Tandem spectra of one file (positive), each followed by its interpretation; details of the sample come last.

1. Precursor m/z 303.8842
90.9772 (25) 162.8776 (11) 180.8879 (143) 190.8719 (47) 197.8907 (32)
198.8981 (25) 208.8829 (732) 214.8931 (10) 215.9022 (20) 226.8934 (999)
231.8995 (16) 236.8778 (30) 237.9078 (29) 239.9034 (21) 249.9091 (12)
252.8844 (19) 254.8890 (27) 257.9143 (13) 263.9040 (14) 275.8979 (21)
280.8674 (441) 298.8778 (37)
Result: Likely inorganic or metal-containing ion. Confidence 0.80. Eluted at 10.4 min.

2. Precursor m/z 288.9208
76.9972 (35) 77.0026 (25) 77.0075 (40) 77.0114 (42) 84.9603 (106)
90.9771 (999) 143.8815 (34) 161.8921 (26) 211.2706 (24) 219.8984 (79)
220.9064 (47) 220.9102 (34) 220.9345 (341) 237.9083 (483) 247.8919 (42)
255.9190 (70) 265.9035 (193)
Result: Likely inorganic or metal-containing ion. Confidence 0.80. Eluted at 10.6 min.

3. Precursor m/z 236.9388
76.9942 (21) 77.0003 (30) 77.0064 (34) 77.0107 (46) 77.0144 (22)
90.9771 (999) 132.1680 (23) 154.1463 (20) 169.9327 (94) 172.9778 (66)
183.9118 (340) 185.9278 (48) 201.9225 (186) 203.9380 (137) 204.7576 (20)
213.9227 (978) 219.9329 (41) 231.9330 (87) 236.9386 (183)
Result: Likely inorganic or metal-containing ion. Confidence 0.80. Eluted at 10.6 min.

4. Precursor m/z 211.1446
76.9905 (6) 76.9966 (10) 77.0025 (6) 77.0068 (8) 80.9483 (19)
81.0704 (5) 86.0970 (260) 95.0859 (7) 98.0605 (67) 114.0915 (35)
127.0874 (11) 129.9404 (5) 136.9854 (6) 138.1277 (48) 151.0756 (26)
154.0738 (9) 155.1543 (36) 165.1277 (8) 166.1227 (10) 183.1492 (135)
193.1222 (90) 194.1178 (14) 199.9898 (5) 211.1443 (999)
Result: [M+H]+ of C11H18N2O2; a weak lead is Cyclo(proline-leucine), CC(C)CC1NC(=O)C2CCCN2C1=O or something close to it. Likely class: Carboxylic acids and derivatives. Confidence 0.63. Eluted at 10.6 min.
Structure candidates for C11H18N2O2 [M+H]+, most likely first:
  Cyclo(proline-leucine), CC(C)CC1NC(=O)C2CCCN2C1=O (19%)
  CCCCC1NC(=O)C2CCCN2C1=O (6%)
  not listed (75%)
Fragment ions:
  211.1443: precursor
  194.1178: C11H16NO2+
  183.1492: C10H19N2O+
  155.1543: C9H19N2+
  151.0756: C9H11O2+
  138.1277: C9H16N+
  127.0874: C6H11N2O+
  114.0915: C6H12NO+
  98.0605: C5H8NO+
  86.0970: C5H12N+

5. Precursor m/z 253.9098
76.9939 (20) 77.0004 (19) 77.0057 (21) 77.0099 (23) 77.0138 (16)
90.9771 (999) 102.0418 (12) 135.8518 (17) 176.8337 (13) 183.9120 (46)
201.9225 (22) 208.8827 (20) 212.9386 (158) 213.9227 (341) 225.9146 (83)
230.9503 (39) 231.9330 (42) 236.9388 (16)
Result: Likely inorganic or metal-containing ion. Confidence 0.80. Eluted at 10.6 min.

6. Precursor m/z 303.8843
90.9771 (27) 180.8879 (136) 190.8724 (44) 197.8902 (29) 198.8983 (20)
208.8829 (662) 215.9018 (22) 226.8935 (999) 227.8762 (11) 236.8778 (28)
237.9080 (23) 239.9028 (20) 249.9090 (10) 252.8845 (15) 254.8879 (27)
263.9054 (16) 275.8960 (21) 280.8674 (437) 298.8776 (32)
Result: Likely inorganic or metal-containing ion. Confidence 0.80. Eluted at 10.6 min.

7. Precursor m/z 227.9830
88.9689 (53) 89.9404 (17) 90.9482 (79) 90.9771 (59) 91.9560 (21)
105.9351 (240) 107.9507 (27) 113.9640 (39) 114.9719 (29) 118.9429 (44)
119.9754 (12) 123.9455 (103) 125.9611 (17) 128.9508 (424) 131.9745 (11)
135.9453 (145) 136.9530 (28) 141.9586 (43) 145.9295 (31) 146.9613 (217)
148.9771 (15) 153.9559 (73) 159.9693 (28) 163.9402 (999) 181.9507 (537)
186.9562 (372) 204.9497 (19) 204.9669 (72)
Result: Likely inorganic or metal-containing ion. Confidence 0.80. Eluted at 10.6 min.

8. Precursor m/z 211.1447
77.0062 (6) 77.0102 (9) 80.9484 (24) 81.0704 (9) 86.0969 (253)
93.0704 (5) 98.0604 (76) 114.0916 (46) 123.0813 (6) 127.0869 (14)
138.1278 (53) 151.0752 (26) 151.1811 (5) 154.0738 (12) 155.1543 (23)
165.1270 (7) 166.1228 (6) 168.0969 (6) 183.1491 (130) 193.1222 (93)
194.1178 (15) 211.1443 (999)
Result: [M+H]+ of C11H18N2O2; a weak lead is Cyclo(proline-leucine), CC(C)CC1NC(=O)C2CCCN2C1=O or something close to it. Likely class: Carboxylic acids and derivatives. Confidence 0.63. Eluted at 10.5 min.
Structure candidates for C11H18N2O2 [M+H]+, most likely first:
  Cyclo(proline-leucine), CC(C)CC1NC(=O)C2CCCN2C1=O (19%)
  CCCCC1NC(=O)C2CCCN2C1=O (6%)
  not listed (75%)
Fragment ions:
  211.1443: precursor
  194.1178: C11H16NO2+
  183.1491: C10H19N2O+
  155.1543: C9H19N2+
  151.0752: C9H11O2+
  138.1278: C9H16N+
  127.0869: C6H11N2O+
  114.0916: C6H12NO+
  98.0604: C5H8NO+
  86.0969: C5H12N+

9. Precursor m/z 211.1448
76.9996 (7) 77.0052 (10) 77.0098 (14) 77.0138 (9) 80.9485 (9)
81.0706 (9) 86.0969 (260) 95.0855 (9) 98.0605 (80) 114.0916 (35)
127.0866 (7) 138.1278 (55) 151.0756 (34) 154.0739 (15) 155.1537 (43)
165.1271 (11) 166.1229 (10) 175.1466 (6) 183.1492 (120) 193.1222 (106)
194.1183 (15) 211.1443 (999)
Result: [M+H]+ of C11H18N2O2; a weak lead is Cyclo(proline-leucine), CC(C)CC1NC(=O)C2CCCN2C1=O or something close to it. Likely class: Carboxylic acids and derivatives. Confidence 0.63. Eluted at 10.4 min.
Structure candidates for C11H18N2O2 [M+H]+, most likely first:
  Cyclo(proline-leucine), CC(C)CC1NC(=O)C2CCCN2C1=O (19%)
  CCCCC1NC(=O)C2CCCN2C1=O (6%)
  not listed (75%)
Fragment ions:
  211.1443: precursor
  194.1183: C11H16NO2+
  183.1492: C10H19N2O+
  155.1537: C9H19N2+
  151.0756: C9H11O2+
  138.1278: C9H16N+
  114.0916: C6H12NO+
  98.0605: C5H8NO+
  86.0969: C5H12N+

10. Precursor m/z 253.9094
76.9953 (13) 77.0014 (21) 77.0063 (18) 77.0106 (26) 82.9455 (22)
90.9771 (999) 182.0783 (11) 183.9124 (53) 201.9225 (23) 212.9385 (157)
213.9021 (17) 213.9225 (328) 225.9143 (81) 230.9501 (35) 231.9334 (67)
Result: Likely inorganic or metal-containing ion. Confidence 0.80. Eluted at 10.4 min.

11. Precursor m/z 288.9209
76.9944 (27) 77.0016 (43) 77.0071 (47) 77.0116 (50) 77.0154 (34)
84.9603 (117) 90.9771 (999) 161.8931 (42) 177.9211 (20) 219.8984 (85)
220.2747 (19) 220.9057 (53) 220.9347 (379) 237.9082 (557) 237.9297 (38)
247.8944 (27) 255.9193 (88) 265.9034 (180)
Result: Likely inorganic or metal-containing ion. Confidence 0.80. Eluted at 10.4 min.

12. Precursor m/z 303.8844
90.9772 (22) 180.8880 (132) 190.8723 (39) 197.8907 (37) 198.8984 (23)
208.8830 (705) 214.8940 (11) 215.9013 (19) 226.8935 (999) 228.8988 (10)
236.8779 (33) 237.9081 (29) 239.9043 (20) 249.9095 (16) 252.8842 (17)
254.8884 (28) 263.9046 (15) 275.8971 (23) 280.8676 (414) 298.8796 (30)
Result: Likely inorganic or metal-containing ion. Confidence 0.80. Eluted at 10.5 min.

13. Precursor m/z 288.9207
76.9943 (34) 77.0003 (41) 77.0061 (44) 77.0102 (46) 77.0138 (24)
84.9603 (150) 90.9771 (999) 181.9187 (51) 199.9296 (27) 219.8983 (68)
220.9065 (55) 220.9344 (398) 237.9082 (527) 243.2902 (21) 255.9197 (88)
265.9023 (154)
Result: Likely inorganic or metal-containing ion. Confidence 0.80. Eluted at 10.5 min.

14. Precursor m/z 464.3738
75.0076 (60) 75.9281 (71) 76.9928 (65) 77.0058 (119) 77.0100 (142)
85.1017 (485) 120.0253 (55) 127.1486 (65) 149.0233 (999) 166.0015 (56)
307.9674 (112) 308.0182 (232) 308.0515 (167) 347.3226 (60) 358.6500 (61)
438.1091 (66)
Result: Likely formula C28H46O4 ([M+NH4]+, ion C28H50NO4+). Likely class: Benzene and substituted derivatives. Confidence 0.83. Eluted at 10.4 min.
Structure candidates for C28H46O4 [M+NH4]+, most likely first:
  Didecyl phthalate, CCCCCCCCCCOC(=O)c1ccccc1C(=O)OCCCCCCCCCC (26%)
  not listed (74%)
Fragment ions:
  149.0233: C8H5O3+
  127.1486: C9H19+
  85.1017: C6H13+
  75.0076: C2H3O3+

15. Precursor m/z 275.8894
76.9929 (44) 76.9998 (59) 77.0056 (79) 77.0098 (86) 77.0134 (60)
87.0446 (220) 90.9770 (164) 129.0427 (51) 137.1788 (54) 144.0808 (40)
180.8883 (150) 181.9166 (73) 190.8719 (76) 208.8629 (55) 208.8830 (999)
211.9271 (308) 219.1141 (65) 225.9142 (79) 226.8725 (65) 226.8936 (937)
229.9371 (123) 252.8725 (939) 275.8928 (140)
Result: Likely inorganic or metal-containing ion. Confidence 0.80. Eluted at 10.4 min.

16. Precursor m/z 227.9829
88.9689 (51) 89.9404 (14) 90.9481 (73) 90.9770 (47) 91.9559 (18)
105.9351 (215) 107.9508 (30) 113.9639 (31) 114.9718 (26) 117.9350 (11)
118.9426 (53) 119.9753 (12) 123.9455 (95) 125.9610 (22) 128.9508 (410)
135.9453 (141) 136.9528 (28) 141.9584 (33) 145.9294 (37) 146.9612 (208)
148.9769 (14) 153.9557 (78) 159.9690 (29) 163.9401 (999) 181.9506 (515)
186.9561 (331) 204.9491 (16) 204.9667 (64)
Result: Likely inorganic or metal-containing ion. Confidence 0.80. Eluted at 10.5 min.

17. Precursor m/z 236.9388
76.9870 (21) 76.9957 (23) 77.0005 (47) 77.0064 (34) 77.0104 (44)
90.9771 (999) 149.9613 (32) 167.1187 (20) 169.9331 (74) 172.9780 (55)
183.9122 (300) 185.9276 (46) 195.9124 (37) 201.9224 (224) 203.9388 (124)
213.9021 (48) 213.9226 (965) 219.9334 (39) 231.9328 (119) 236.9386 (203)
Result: Likely inorganic or metal-containing ion. Confidence 0.80. Eluted at 10.4 min.

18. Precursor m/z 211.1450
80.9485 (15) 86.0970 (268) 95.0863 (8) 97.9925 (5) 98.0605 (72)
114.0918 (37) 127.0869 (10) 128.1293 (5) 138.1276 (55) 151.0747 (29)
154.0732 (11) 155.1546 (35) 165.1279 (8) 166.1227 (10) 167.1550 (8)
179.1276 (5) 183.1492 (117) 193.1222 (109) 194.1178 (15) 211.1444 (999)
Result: [M+H]+ of C11H18N2O2; a weak lead is Cyclo(proline-leucine), CC(C)CC1NC(=O)C2CCCN2C1=O or something close to it. Likely class: Carboxylic acids and derivatives. Confidence 0.63. Eluted at 10.6 min.
Structure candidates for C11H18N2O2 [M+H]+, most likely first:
  Cyclo(proline-leucine), CC(C)CC1NC(=O)C2CCCN2C1=O (19%)
  CCCCC1NC(=O)C2CCCN2C1=O (6%)
  not listed (75%)
Fragment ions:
  211.1444: precursor
  194.1178: C11H16NO2+
  183.1492: C10H19N2O+
  155.1546: C9H19N2+
  151.0747: C9H11O2+
  138.1276: C9H16N+
  114.0918: C6H12NO+
  98.0605: C5H8NO+
  86.0970: C5H12N+

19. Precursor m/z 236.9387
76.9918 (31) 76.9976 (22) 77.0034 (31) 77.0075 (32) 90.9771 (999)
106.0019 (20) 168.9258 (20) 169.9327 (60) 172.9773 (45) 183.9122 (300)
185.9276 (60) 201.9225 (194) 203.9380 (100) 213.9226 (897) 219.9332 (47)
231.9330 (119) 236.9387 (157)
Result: Likely inorganic or metal-containing ion. Confidence 0.80. Eluted at 10.7 min.

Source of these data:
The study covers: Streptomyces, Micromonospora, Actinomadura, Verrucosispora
Mass spectrometer: Q Exactive
Preparation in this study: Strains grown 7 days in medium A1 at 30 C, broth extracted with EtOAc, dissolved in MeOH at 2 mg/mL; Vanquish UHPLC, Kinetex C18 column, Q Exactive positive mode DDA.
This injection: medium: medium A1; extract: ethyl acetate; time: 7 days; material: bacterial culture crude extract; strain: PTE-050; method: Q Exactive, C18, positive mode
Dataset: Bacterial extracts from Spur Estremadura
